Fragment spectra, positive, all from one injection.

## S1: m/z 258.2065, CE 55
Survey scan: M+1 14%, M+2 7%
55.0551:75% C4H7+; 56.0503:69% C3H6N+; 57.0707:67% C4H9+; 60.0453:47% C2H6NO+ (loss of C12H22O2); 67.0550:73% C5H7+ (loss of C9H21NO3); 69.0707:78% C5H9+ (loss of C9H19NO3); 81.0706:100% C6H9+ (loss of C8H19NO3); 83.0862:50% C6H11+ (loss of C8H17NO3); 95.0861:71% C7H11+ (loss of C7H17NO3); 228.2328:59%
Assignment: Ion C14H28NO3+, likely [M+H]+ of C14H27NO3; structure open. RT = 14.9 min

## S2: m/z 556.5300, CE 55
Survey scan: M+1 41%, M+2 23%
55.0551:63% C4H7+; 60.0452:79% C2H6NO+; 67.0550:72% C5H7+; 69.0706:76% C5H9+; 70.0659:58% C4H8N+; 81.0705:100% C6H9+; 83.0862:62% C6H11+; 95.0861:100% C7H11+; 252.2687:80%; 270.2792:72%
Assignment: Ion C34H70NO4+, likely [M+H]+ of C34H69NO4; structure open. RT = 14.9 min

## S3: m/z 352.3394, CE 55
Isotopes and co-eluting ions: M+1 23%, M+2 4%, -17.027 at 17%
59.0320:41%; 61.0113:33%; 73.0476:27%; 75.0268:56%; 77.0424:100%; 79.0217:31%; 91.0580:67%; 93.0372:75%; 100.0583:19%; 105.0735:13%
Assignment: No formula scored well. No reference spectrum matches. RT = 14.9 min

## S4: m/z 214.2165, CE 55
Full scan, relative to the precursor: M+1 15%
55.0551:89% C4H7+ (loss of C9H21NO); 56.0503:35% C3H6N+ (loss of C10H22O); 57.0706:31% C4H9+ (loss of C9H19NO); 67.0550:71% C5H7+ (loss of C8H21NO); 69.0706:70% C5H9+ (loss of C8H19NO); 71.0499:29% C4H7O+ (loss of C9H21N); 81.0706:100% C6H9+ (loss of C7H19NO); 83.0862:50% C6H11+ (loss of C7H17NO); 95.0861:64% C7H11+ (loss of C6H17NO); 214.2166:64% precursor
Assignment: Ion C13H28NO+, likely [M+H]+ of C13H27NO; structure open. RT = 14.9 min.
Possible structures for C13H27NO [M+H]+ (probability): 2-aminotridecanal, CCCCCCCCCCCC(N)C=O (25%); 1-aminotridecan-2-one, CCCCCCCCCCCC(=O)CN (5%); other (70%)

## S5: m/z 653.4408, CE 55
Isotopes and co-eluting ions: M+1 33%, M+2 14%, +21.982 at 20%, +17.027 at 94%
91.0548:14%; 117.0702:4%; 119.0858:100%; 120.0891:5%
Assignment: Ranked ion formulas (unconfirmed): C40H61O7+ (score 0.70, explains 91%); C33H66O10P+ (score 0.20, explains 91%). If right, neutral C40H60O7, [M+H]+. Assuming C40H61O7+: fragments: 119.0858 C9H11+, 117.0702 C9H9+, 91.0548 C7H7+. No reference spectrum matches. RT = 14.9 min

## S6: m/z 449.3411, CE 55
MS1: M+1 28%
55.0551:48% C4H7+; 57.0708:48% C4H9+; 69.0705:69% C5H9+; 105.0341:46% C7H5O+; 171.0807:57% C12H11O+; 178.0781:60% C14H10+•; 179.0858:83% C14H11+; 187.0755:71% C12H11O2+; 211.0754:61% C14H11O2+; 225.0912:100% C15H13O2+
Assignment: Ion C31H45O2+, likely [M+H]+ of C31H44O2; structure open. Class: Prenol lipids. RT = 14.9 min.
Possible structures (probability): CC(=CCC1=C(C)C(=O)c2ccccc2C1=O)CCC=C(C)CCCC(C)CCCC(C)C as [M+H]+ (14%); Phytonadione epoxide, (E,2S,3R)-, CC(=CCC12OC1(C)C(=O)c1ccccc1C2=O)CCCC(C)CCCC(C)CCCC(C)C as [M+H-H2O]+ (6%); C#CC(C)(CCCC(C)CCCC(C)CCCC(C)C)C1=C(C)C(=O)c2ccccc2C1=O as [M+H]+ (4%); other (76%)

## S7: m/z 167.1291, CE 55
56.0504:34% C3H6N+ (loss of C5H9N3); 109.0764:74% C6H9N2+ (loss of C2H6N2); 110.0717:38% C5H8N3+ (loss of C3H7N); 120.0810:59%; 122.0716:36% C6H8N3+ (loss of C2H7N); 124.0872:61% C6H10N3+ (loss of C2H5N); 125.0825:71% C5H9N4+ (loss of C3H6); 149.0234:100%; 150.1030:39% C8H12N3+ (loss of NH3); 167.1293:64% precursor
Assignment: Best ion formula, uncertain: C8H15N4+. The spectrum may be mixed. RT = 14.9 min

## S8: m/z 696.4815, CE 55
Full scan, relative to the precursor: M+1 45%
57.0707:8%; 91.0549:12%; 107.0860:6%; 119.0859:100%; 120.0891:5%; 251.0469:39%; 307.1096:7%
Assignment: By mass alone: 119.0859 C9H11+, 107.0860 C8H11+, 91.0549 C7H7+. No formula scored well. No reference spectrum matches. RT = 14.9 min

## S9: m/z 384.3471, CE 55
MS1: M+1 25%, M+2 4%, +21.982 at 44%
55.0551:56% C4H7+; 57.0707:72% C4H9+; 69.0706:100% C5H9+; 71.0863:36% C5H11+; 83.0861:64% C6H11+; 93.0704:37% C7H9+; 95.0861:35% C7H11+; 97.0652:31% C6H9O+; 97.1017:48% C7H13+; 206.0488:47%
Assignment: Ion C23H46NO3+, likely [M+H]+ of C23H45NO3; structure open. RT = 14.9 min

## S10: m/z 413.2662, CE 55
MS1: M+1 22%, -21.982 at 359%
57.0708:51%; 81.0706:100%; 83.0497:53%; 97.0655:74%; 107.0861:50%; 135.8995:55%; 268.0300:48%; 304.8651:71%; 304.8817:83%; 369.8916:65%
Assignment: Best ion formula, uncertain: C24H38NaO4+. This scan alone may not settle the call. Some main peaks are unassigned, so the spectrum may be mixed. RT = 14.9 min

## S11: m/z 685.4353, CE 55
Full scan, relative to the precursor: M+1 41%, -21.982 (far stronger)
57.0707:20% C4H9+; 67.0550:18% C5H7+; 69.0706:18% C5H9+; 81.0706:29% C6H9+; 91.0546:19% C7H7+; 95.0860:21% C7H11+; 119.0859:100% C9H11+; 179.0857:34% C14H11+; 203.9586:70%; 304.8790:42%
Assignment: Ion C42H63NaO4P+, likely [M+Na]+ of C42H63O4P; structure open. Another ion of the same compound would help confirm this. RT = 14.9 min

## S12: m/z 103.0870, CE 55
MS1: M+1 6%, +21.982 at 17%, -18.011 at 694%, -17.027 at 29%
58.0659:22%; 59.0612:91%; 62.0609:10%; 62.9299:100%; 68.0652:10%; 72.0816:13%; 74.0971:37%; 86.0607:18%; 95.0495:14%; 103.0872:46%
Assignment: Best ion formula, uncertain: C4H11N2O+. RT = 14.9 min

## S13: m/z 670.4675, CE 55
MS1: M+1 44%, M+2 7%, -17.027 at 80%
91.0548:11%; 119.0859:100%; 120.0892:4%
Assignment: Ranked ion formulas (unconfirmed): C40H64NO7+ (score 0.82, explains 90%). If right, neutral C40H63NO7, [M+H]+. Assuming C40H64NO7+: fragments: 119.0859 C9H11+, 91.0548 C7H7+. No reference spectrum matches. RT = 14.9 min

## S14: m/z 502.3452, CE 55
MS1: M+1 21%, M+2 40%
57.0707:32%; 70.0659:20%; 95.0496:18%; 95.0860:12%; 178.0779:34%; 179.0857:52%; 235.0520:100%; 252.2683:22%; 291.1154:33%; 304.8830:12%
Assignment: By mass alone: 95.0860 C7H11+, 95.0496 C6H7O+, 70.0659 C4H8N+. Often a marker: 70.0659 (proline immonium); isomers are possible. No formula scored well. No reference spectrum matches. RT = 15.0 min

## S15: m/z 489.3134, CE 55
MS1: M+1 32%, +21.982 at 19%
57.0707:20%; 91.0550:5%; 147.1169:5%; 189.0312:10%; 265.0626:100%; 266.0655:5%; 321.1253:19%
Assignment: Ion formula C29H46O4P+; adduct and structure open. RT = 15.0 min

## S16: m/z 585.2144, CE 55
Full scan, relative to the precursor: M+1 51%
67.0550:47% C5H7+; 81.0704:40% C6H9+; 93.0704:33% C7H9+; 95.0860:33% C7H11+; 105.0704:43% C8H9+; 107.0860:42% C8H11+; 109.1016:79% C8H13+; 119.0859:66% C9H11+; 145.1014:31% C11H13+; 179.0859:100% C14H11+
Assignment: Best ion formula, uncertain: C35H34KN2O4+. Another ion of the same compound would help confirm this. RT = 15.0 min

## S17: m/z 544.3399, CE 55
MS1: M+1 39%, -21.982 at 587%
55.0551:57% C4H7+; 60.0452:79% C2H6NO+; 67.0550:62% C5H7+; 69.0706:81% C5H9+; 70.0660:46% C4H8N+; 81.0705:62% C6H9+; 83.0862:45% C6H11+; 95.0861:77% C7H11+; 178.0780:42% C14H10+•; 179.0859:100% C14H11+
Assignment: Best ion formula, uncertain: C33H47NNaO4+. Another ion of the same compound would help confirm this. RT = 15.0 min

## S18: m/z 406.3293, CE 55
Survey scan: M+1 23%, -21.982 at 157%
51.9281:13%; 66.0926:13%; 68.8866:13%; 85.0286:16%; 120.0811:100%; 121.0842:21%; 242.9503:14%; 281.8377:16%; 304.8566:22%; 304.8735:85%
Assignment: Best ion formula, uncertain: C23H45NNaO3+. Another ion of the same compound would help confirm this. Some main peaks are unassigned, so the spectrum may be mixed. RT = 15.0 min

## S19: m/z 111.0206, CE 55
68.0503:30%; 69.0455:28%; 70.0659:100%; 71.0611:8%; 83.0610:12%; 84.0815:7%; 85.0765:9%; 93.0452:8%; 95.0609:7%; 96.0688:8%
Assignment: No formula scored well. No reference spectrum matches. RT = 15.0 min

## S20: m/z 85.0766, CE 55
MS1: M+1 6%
50.0347:3%; 56.0503:9% C3H6N+ (loss of CH3N); 57.0456:7% C2H5N2+ (loss of C2H4); 57.0537:10%; 58.0296:3%; 58.0660:28% C3H8N+ (loss of HCN); 65.9759:3%; 68.0503:32% C4H6N+ (loss of NH3); 85.0767:100% precursor
Assignment: Ion C4H9N2+, likely [M+H]+ of C4H8N2; structure open. RT = 15.1 min

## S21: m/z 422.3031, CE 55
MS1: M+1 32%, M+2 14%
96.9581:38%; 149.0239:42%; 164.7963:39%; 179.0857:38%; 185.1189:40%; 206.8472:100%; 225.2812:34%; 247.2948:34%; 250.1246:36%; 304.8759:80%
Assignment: Ion formula C23H45KNO3+; adduct and structure open. Another ion of the same compound would help confirm this. Some main peaks are unassigned, so the spectrum may be mixed. RT = 15.1 min

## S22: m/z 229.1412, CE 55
55.0551:46% C4H7+ (loss of C6H15NaO4); 67.0550:59% C5H7+ (loss of C5H15NaO4); 69.0706:20% C5H9+ (loss of C5H13NaO4); 81.0706:57% C6H9+ (loss of C4H13NaO4); 83.0862:19% C6H11+ (loss of C4H11NaO4); 95.0861:100% C7H11+ (loss of C3H11NaO4); 109.1016:31% C8H13+ (loss of C2H9NaO4); 146.0718:20%; 161.0821:18%; 188.0933:17%
Assignment: Best ion formula, uncertain: C10H22NaO4+. The spectrum may be mixed. RT = 15.1 min

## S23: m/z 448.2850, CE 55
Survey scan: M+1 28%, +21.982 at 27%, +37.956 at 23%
55.0552:8% C4H7+; 57.0707:8% C4H9+; 67.9887:6%; 69.0707:7% C5H9+; 81.0706:10% C6H9+; 95.0862:8% C7H11+; 178.0779:57% C14H10+•; 179.0858:100% C14H11+; 304.8623:27%; 304.8850:19%
Assignment: Best ion formula, uncertain: C29H38NO3+. RT = 15.1 min

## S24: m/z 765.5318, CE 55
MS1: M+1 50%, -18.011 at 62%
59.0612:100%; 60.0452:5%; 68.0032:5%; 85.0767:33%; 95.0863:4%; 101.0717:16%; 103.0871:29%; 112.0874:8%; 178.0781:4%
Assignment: By mass alone: 112.0874 C5H10N3+, 103.0871 C4H11N2O+, 101.0717 C4H9N2O+, 85.0767 C4H9N2+. No formula scored well. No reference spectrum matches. RT = 15.1 min

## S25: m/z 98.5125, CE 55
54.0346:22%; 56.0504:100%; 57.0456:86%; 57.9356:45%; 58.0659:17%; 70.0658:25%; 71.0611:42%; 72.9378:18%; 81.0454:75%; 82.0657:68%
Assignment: No formula scored well. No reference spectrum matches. RT = 15.1 min

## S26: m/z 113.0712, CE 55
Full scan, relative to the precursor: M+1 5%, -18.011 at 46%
70.0659:100% C4H8N+ (loss of HNCO); 71.0611:25% C3H7N2+ (loss of C2H2O); 72.0816:30%; 72.9379:59%; 79.0550:33%; 85.0766:29% C4H9N2+ (loss of CO); 90.9483:28%; 95.0609:43% C5H7N2+ (loss of H2O); 96.0814:38%; 113.0713:34% precursor
Assignment: Best ion formula, uncertain: C5H9N2O+. RT = 15.1 min

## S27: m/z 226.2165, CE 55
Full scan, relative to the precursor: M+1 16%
55.0551:77% C4H7+ (loss of C10H21NO); 57.0708:60% C4H9+ (loss of C10H19NO); 67.0550:72% C5H7+ (loss of C9H21NO); 69.0707:87% C5H9+ (loss of C9H19NO); 79.0550:79% C6H7+ (loss of C8H21NO); 81.0706:100% C6H9+ (loss of C8H19NO); 83.0499:54% C5H7O+ (loss of C9H21N); 93.0705:80% C7H9+ (loss of C7H19NO); 95.0861:83% C7H11+ (loss of C7H17NO); 134.0968:55%
Assignment: Ion C14H28NO+, likely [M+H]+ of C14H27NO; structure open. RT = 15.1 min

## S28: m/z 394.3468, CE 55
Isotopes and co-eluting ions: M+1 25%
116.9723:7%; 116.9846:6%; 131.0003:4%; 134.0966:100% C9H12N+; 174.9901:11%; 189.0057:5%; 304.8769:5%; 322.2528:9%; 323.2597:6%; 394.3470:54% precursor
Assignment: Tentatively DODPA, CC(C)(C)CC(C)(C)c1ccc(Nc2ccc(C(C)(C)CC(C)(C)C)cc2)cc1 (C28H43N, [M+H]+). Class: Benzene and substituted derivatives. This scan alone may not settle the call. RT = 15.1 min.
Possible structures for C28H43N [M+H]+ (probability): DODPA, CC(C)(C)CC(C)(C)c1ccc(Nc2ccc(C(C)(C)CC(C)(C)C)cc2)cc1 (53%); CCCCCC(C)(C)c1ccc(Nc2ccc(C(C)(C)CCCCC)cc2)cc1 (4%); other (43%)

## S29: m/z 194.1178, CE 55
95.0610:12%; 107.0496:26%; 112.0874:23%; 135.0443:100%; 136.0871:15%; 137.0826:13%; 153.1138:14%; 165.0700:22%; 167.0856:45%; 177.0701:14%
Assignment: Ion formula C11H16NO2+; adduct and structure open. The spectrum may be mixed. RT = 15.2 min

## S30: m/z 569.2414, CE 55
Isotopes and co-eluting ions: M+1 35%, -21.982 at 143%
57.0708:17% C4H9+; 67.0550:12% C5H7+; 81.0705:15% C6H9+; 91.0549:14% C7H7+; 102.0920:12% C5H12NO+; 119.0859:51% C9H11+; 178.0778:68% C14H10+•; 179.0859:100% C14H11+; 180.0892:20%; 304.8726:12%
Assignment: Ion C35H34N2NaO4+, likely [M+Na]+ of C35H34N2O4; structure open. Another ion of the same compound would help confirm this. RT = 15.2 min

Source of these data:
Species: Bacteroides fragilis
Instrument: Thermo Q-Exactive HF
Time: 24 h
Material: microbial cells
Strain: ATCC 25285
Treatment: 13C-labelled inulin tracer
Method: Fmoc-derivatization-LC-HRMS
This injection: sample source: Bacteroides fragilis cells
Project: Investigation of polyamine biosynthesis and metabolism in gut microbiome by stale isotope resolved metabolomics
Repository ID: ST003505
